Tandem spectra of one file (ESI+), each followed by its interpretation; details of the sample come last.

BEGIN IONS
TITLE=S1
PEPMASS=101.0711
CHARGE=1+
55.0547 1
56.0500 9 C3H6N+ (loss of CH3NO)
58.0292 3
58.0656 15 C3H8N+ (loss of HNCO)
59.0609 100 C2H7N2+ (loss of C2H2O)
60.0449 20 C2H6NO+ (loss of C2H3N)
70.0655 1
72.0811 4
74.0967 1
83.0605 2
83.0686 4
84.0809 11
86.0839 1
101.0711 8 C4H9N2O+ (precursor)
END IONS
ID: Likely formula C4H8N2O ([M+H]+, ion C4H9N2O+). Confidence 0.81. Retention 483 s.

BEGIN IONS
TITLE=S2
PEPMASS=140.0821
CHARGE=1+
56.0500 10 C3H6N+ (loss of C3H4N2O)
58.0293 9 C2H4NO+ (loss of C4H6N2)
58.0656 9 C3H8N+ (loss of C3H2N2O)
71.0607 9 C3H7N2+ (loss of C3H3NO)
81.0449 9 C4H5N2+ (loss of C2H5NO)
82.0653 10 C5H8N+ (loss of CH2N2O)
95.0604 36 C5H7N2+ (loss of CH3NO)
97.0761 13 C5H9N2+ (loss of HNCO)
98.0714 100 C4H8N3+ (loss of C2H2O)
98.9614 7
99.0554 14 C4H7N2O+ (loss of C2H3N)
99.0918 14
100.0506 10 C3H6N3O+ (loss of C3H4)
108.0684 7
116.9721 33
122.0715 47 C6H8N3+ (loss of H2O)
123.0919 14
140.0822 32 C6H10N3O+ (precursor)
END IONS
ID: Likely formula C6H9N3O ([M+H]+, ion C6H10N3O+). Confidence 0.85. Retention 484 s.

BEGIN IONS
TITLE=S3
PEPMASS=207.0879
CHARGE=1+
95.0604 38 C5H7N2+
97.0761 24 C5H9N2+
98.0714 14 C4H8N3+
110.0715 15 C5H8N3+ (loss of C4H3NO2)
115.9644 62
122.0714 22 C6H8N3+ (loss of C3H3NO2)
123.0920 16 C7H11N2+ (loss of C2N2O2)
124.0871 17 C6H10N3+ (loss of C3HNO2)
133.9749 18
137.0826 100 C6H9N4+ (loss of C3H2O2)
148.0872 14 C8H10N3+ (loss of CHNO2)
161.0823 25 C8H9N4+ (loss of CH2O2)
163.0979 26 C8H11N4+ (loss of CO2)
164.0931 15
165.0777 22 C7H9N4O+ (loss of C2H2O)
165.1139 19
166.1090 19
179.0930 45 C8H11N4O+ (loss of CO)
END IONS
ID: Ion formula probably C9H11N4O2+. Confidence 0.56. Retention 486 s.

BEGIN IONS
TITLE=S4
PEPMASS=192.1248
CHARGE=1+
67.0294 34 C3H3N2+
68.0498 33 C4H6N+
95.0605 22 C5H7N2+ (loss of C4H7N3)
109.0763 31 C6H9N2+ (loss of C3H5N3)
110.0714 51 C5H8N3+ (loss of C4H6N2)
111.0793 24
112.0871 30 C5H10N3+ (loss of C4H4N2)
122.0715 22 C6H8N3+ (loss of C3H6N2)
124.0872 24 C6H10N3+ (loss of C3H4N2)
125.0825 25 C5H9N4+ (loss of C4H5N)
134.0716 37 C7H8N3+ (loss of C2H6N2)
136.0873 22 C7H10N3+ (loss of C2H4N2)
149.0825 88 C7H9N4+ (loss of C2H5N)
150.0857 43
150.1027 40 C8H12N3+ (loss of CH2N2)
151.0981 64 C7H11N4+ (loss of C2H3N)
175.0981 36 C9H11N4+ (loss of NH3)
192.1248 100 C9H14N5+ (precursor)
END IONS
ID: Ion formula probably C9H14N5+. Confidence 0.88. Retention 487 s.

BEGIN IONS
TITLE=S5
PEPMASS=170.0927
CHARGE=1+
56.0500 18 C3H6N+
58.0657 17 C3H8N+
59.0609 64 C2H7N2+
81.0450 15 C4H5N2+ (loss of C3H7NO2)
83.0605 77 C4H7N2+ (loss of C3H5NO2)
85.0762 18 C4H9N2+ (loss of C3H3NO2)
97.0763 17 C5H9N2+ (loss of C2H3NO2)
98.0715 21 C4H8N3+ (loss of C3H4O2)
100.0870 20 C4H10N3+ (loss of C3H2O2)
110.0714 20 C5H8N3+ (loss of C2H4O2)
111.0919 53 C6H11N2+ (loss of CHNO2)
112.0871 21 C5H10N3+ (loss of C2H2O2)
124.0872 100 C6H10N3+ (loss of CH2O2)
125.0713 21 C6H9N2O+ (loss of CH3NO)
126.1028 27 C6H12N3+ (loss of CO2)
128.0823 17 C5H10N3O+ (loss of C2H2O)
152.1185 20
154.1341 20
END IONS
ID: Likely formula C7H11N3O2 ([M+H]+, ion C7H12N3O2+). Confidence 0.79. Retention 487 s.
Chance of each structure: 0.06 1-Methyl-L-histidine, Cn1cnc(CC(N)C(=O)O)c1 as [M+H]+; 0.06 3-methylhistidine, C[n+]1c[nH]cc1CC(N)C(=O)O as [M+H]+; 0.04 2-(1H-imidazol-5-ylmethylamino)propanoic acid, CC(NCc1cnc[nH]1)C(=O)O as [M+H]+; 0.84 none of these

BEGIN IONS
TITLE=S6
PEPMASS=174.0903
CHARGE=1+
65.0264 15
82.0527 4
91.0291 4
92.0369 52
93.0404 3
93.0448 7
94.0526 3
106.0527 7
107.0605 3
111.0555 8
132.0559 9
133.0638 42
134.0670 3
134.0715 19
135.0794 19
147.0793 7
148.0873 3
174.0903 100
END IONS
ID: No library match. No formula scored well. Mass differences fit HCN to 147.0793. Retention 487 s.

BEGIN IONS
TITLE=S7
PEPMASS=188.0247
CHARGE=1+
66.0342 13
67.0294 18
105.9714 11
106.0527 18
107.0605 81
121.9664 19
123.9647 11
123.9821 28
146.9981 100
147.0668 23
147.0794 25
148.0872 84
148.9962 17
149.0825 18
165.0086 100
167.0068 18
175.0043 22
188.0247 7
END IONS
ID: Likely iron adduct ion: FeC5H12N2O2+. Confidence 0.65. Retention 489 s.

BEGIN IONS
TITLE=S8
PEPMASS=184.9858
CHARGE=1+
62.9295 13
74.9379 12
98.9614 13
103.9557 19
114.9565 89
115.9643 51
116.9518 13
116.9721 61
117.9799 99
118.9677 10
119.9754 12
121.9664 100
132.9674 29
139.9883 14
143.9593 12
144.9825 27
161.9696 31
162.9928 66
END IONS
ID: Likely inorganic or metal-containing ion. Confidence 0.80. Retention 490 s.

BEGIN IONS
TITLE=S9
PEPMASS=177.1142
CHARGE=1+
54.0343 10 C3H4N+
68.0499 14 C4H6N+
82.0528 26
86.0237 11
94.0526 21 C5H6N2+•
95.0604 52 C5H7N2+ (loss of C4H6N2)
97.0761 15 C5H9N2+ (loss of C4H4N2)
109.0762 10 C6H9N2+ (loss of C3H4N2)
110.0715 11 C5H8N3+ (loss of C4H5N)
120.0559 12 C6H6N3+ (loss of C3H7N)
122.0715 20 C6H8N3+ (loss of C3H5N)
134.0716 49 C7H8N3+ (loss of C2H5N)
135.0794 100 C7H9N3+•
136.0827 15
136.0874 55 C7H10N3+ (loss of C2H3N)
137.0825 65 C6H9N4+ (loss of C3H4)
161.0823 27 C8H9N4+ (loss of CH4)
177.1145 40 C9H13N4+ (precursor)
END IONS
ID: Ion formula probably C9H13N4+. Another ion of the same compound would help confirm this. Confidence 0.86. Retention 491 s.

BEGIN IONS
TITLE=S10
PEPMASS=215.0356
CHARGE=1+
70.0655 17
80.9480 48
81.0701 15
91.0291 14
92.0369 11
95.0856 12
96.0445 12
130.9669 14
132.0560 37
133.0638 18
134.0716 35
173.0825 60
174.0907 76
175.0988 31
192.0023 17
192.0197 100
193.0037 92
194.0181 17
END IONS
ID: Likely iron adduct ion: FeC6H13N3O2+. This scan alone may not settle the call. Confidence 0.84. Retention 491 s.

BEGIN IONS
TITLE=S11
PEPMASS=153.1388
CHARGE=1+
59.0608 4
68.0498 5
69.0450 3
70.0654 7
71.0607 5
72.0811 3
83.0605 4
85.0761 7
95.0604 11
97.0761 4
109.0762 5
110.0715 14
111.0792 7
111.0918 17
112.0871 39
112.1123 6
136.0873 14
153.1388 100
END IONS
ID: Ion formula C9H17N2+; adduct and structure open. Retention 492 s.

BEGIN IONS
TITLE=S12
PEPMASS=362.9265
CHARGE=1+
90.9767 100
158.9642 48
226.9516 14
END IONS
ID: Likely salt cluster ion: C5H5O10Na6+. Confidence 0.94. Retention 492 s.

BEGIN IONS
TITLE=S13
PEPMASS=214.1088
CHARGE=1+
60.0449 22
70.0654 13 C4H8N+
71.0494 11
81.0701 22 C6H9+
95.0855 23
96.0445 21
122.0715 11 C6H8N3+ (loss of C5H4N2)
132.0560 32 C7H6N3+ (loss of C4H6N2)
133.0637 18 C7H7N3+•
134.0717 12 C7H8N3+ (loss of C4H4N2)
137.0965 28
173.0827 61 C9H9N4+ (loss of C2H3N)
174.0903 77 C9H10N4+•
175.0980 13 C9H11N4+ (loss of C2HN)
188.1062 11 C10H12N4+•
192.0197 100
193.0038 60
214.1087 40 C11H12N5+ (precursor)
END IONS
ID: Ion formula C11H12N5+; adduct and structure open. This scan alone may not settle the call. Confidence 0.94. Retention 492 s.

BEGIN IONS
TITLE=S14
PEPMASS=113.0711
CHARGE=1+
54.0343 2 C3H4N+ (loss of C2H5NO)
56.0500 2
58.0656 10 C3H8N+ (loss of C2HNO)
59.0608 1
60.0448 1
68.0498 1
69.0450 43 C3H5N2+ (loss of C2H4O)
70.0484 1
70.0654 8 C4H8N+ (loss of HNCO)
71.0495 1
71.0607 5 C3H7N2+ (loss of C2H2O)
72.0810 2
83.0605 9 C4H7N2+ (loss of CH2O)
85.0761 1
95.0604 3 C5H7N2+ (loss of H2O)
96.0808 4
97.0761 4
113.0711 100 C5H9N2O+ (precursor)
END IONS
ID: Likely formula C5H8N2O ([M+H]+, ion C5H9N2O+). Confidence 0.85. Retention 492 s.
Chance of each structure for C5H8N2O [M+H]+: 0.28 OCCn1ccnc1; 0.72 none of these

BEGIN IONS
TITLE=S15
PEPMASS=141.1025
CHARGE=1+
56.0500 13 C3H6N+ (loss of C4H7NO)
58.0656 20 C3H8N+ (loss of C4H5NO)
59.0608 37 C2H7N2+ (loss of C5H6O)
60.0448 18 C2H6NO+ (loss of C5H7N)
69.0451 16 C3H5N2+ (loss of C4H8O)
70.0654 16 C4H8N+ (loss of C3H5NO)
82.0653 37 C5H8N+ (loss of C2H5NO)
83.0857 15 C6H11+ (loss of CH2N2O)
84.0809 13 C5H10N+ (loss of C2H3NO)
95.0604 36 C5H7N2+ (loss of C2H6O)
98.0714 33
98.0965 22 C6H12N+ (loss of HNCO)
99.0918 100 C5H11N2+ (loss of C2H2O)
100.0506 22
100.0869 23
100.1121 33
101.0711 24 C4H9N2O+ (loss of C3H4)
141.1026 32 C7H13N2O+ (precursor)
END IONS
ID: Likely formula C7H12N2O ([M+H]+, ion C7H13N2O+). Confidence 0.84. Retention 493 s.

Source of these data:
Mass spectrometer: Q Exactive
Sample: blank injection
Study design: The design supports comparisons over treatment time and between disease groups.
Project: Untargeted Metabolomics Samples UCSD
